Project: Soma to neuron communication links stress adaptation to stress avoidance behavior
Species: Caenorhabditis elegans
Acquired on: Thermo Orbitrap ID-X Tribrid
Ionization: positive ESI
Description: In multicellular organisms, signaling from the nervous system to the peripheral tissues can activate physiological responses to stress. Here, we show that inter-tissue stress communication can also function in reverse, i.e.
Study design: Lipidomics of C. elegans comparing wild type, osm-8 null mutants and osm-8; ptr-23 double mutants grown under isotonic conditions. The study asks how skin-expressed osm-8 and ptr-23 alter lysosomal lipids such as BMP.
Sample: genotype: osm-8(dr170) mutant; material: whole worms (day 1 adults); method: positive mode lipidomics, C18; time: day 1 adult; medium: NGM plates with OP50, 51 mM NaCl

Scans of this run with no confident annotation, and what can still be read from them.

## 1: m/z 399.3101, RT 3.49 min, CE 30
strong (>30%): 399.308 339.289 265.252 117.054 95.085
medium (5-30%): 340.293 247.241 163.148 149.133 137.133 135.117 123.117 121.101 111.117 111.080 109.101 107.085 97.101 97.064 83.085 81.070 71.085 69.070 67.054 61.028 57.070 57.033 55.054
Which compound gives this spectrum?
Ion formula probably C23H43O5+.
Peak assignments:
55.054 = C4H7+
57.033 = C3H5O+
57.070 = C4H9+
61.028 = C2H5O2+
67.054 = C5H7+
69.070 = C5H9+
71.085 = C5H11+
81.070 = C6H9+
83.085 = C6H11+
95.085 = C7H11+
97.064 = C6H9O+
97.101 = C7H13+
107.085 = C8H11+
109.101 = C8H13+
111.080 = C7H11O+
111.117 = C8H15+
117.054 = C5H9O3+
121.101 = C9H13+
123.117 = C9H15+
135.117 = C10H15+
137.133 = C10H17+
149.133 = C11H17+
163.148 = C12H19+
247.241 = C18H31+
265.252 = C18H33O+
339.289 = C21H39O3+ (C2H4O2 lost)
399.308 = precursor

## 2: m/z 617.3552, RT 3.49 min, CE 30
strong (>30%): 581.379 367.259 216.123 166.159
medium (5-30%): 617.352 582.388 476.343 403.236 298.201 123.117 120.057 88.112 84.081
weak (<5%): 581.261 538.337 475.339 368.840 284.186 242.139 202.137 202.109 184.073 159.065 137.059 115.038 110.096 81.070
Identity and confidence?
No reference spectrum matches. Formula: undetermined. Mass differences fit HCl to 581.379. Small ions: 166.159 C11H20N+, 123.117 C9H15+, 88.112 C5H14N+, 84.081 C5H10N+.

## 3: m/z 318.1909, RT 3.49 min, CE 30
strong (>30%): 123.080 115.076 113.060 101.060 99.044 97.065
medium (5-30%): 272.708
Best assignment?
Ion formula probably C15H28NO6+. Estimated probability 0.87.
Peak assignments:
97.065 = C6H9O+
99.044 = C5H7O2+
101.060 = C5H9O2+
113.060 = C6H9O2+
115.076 = C6H11O2+
123.080 = C8H11O+

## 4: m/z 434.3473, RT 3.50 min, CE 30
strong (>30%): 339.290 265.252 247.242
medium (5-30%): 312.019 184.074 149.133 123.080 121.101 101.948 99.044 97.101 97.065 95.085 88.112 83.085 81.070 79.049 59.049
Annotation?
Ion formula probably C23H48NO6+.

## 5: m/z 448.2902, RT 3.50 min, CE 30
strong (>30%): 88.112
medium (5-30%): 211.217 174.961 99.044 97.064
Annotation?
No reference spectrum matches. Formula: undetermined. Small ions: 99.044 C5H7O2+, 97.064 C6H9O+, 88.112 C5H14N+.

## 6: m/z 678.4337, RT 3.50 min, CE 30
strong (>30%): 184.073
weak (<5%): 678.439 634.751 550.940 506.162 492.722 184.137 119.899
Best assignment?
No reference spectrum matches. Tentative formulas, best first: C34H65NO10P+ (58% of fragment height). If right, neutral C34H64NO10P, [M+H]+.

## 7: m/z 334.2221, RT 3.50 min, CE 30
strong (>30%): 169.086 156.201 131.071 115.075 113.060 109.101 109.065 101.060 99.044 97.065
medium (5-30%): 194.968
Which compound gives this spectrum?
Likely formula C16H28O6 ([M+NH4]+, ion C16H32NO6+). Estimated probability 0.74. The spectrum may be mixed.
Peak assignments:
97.065 = C6H9O+
99.044 = C5H7O2+
101.060 = C5H9O2+
109.065 = C7H9O+
109.101 = C8H13+
113.060 = C6H9O2+
115.075 = C6H11O2+
131.071 = C6H11O3+
169.086 = C9H13O3+

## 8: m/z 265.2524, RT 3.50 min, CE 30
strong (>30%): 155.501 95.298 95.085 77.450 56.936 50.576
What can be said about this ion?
The ion is C18H33O+. This scan alone may not settle the call. Much of the strong signal is not assigned to this ion.

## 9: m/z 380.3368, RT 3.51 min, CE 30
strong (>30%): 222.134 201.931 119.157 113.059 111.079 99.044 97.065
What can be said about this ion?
Ion formula probably C20H46NO5+. This ion alone may not settle the call. Estimated probability 0.90. The spectrum may be mixed.
Peak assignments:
97.065 = C6H9O+
99.044 = C5H7O2+
111.079 = C7H11O+
113.059 = C6H9O2+

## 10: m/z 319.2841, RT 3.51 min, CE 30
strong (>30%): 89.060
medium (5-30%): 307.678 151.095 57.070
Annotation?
[M+H]+ of C18H38O4; a weak lead is Triethylene Glycol Monododecyl Ether, CCCCCCCCCCCCOCCOCCOCCO or something close to it. Class: Organooxygen compounds. Estimated probability 0.62.
Peak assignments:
57.070 = C4H9+
151.095 = C6H15O4+
Structure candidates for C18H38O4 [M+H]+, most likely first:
Triethylene Glycol Monododecyl Ether, CCCCCCCCCCCCOCCOCCOCCO: 35%
other: 65%

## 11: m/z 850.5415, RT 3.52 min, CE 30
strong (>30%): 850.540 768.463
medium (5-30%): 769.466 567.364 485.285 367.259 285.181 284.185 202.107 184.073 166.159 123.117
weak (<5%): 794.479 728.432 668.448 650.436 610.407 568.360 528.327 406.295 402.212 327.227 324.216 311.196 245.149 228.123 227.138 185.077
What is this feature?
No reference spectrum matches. Formula: undetermined. Small ions: 166.159 C11H20N+, 123.117 C9H15+.

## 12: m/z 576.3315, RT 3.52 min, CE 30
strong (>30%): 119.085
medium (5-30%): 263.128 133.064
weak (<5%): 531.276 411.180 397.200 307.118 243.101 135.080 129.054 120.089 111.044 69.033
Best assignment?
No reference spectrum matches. Tentative formulas, best first: C35H46NO6+ (91% of fragment height). Under C35H46NO6+: fragments: 263.128 C15H19O4+, 133.064 C9H9O+, 119.085 C9H11+.

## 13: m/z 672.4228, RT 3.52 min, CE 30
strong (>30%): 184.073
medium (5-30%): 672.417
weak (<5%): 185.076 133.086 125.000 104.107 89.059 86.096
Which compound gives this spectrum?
Likely formula C35H62NO9P ([M+H]+, ion C35H63NO9P+). Class: Glycerophospholipids. Estimated probability 0.85.
Peak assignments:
184.073 = C5H15NO4P+
672.417 = precursor

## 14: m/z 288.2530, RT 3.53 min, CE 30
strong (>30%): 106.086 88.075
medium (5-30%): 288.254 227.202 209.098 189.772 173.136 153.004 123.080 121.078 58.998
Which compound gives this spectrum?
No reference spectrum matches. Formula: undetermined. Small ions: 106.086 C4H12NO2+, 88.075 C4H10NO+. The spectrum may be mixed.

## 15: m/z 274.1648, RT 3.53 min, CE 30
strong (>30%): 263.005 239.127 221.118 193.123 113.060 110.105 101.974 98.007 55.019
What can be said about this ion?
The ion is C13H24NO5+. This scan alone may not settle the call. Estimated probability 0.95.
Peak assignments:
55.019 = C3H3O+
113.060 = C6H9O2+
193.123 = C12H17O2+ (CH7NO3 lost)
239.127 = C13H19O4+ (H2O + NH3 lost)

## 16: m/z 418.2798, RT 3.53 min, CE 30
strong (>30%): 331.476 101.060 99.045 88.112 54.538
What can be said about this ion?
Ion formula probably C21H40NO7+. Estimated probability 0.51. The spectrum may be mixed.
Peak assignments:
88.112 = C5H14N+
99.045 = C5H7O2+
101.060 = C5H9O2+

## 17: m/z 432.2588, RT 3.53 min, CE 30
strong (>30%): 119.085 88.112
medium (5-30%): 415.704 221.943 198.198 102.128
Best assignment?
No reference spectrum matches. Tentative formulas, best first: C21H38NO8+ (63% of fragment height). Small ions: 119.085 C9H11+, 102.128 C6H16N+, 88.112 C5H14N+. The spectrum may be mixed.

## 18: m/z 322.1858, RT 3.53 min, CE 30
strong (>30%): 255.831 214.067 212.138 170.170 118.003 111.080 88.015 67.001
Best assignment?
The ion is C14H28NO7+. This scan alone may not settle the call. Much of the strong signal is not assigned to this ion.

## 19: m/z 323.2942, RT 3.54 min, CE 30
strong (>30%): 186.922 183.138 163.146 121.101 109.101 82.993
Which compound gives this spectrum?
Ion formula probably C21H39O2+. Estimated probability 0.65. The spectrum may be mixed.
Peak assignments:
109.101 = C8H13+
121.101 = C9H13+
183.138 = C11H19O2+
Structure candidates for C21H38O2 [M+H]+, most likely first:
C=C1CCC2C(C)(COC)CCCC2(C)C1CCC(C)CCO: 7%
CC(CCO)CCCC1(C)C(C)CCC2(C)C(CO)=CCCC21 (in silico): 4%
CC(=O)OC1CCCC2(C)C(C(C)CCCC(C)(C)C)CCC12: 4%
other: 85%
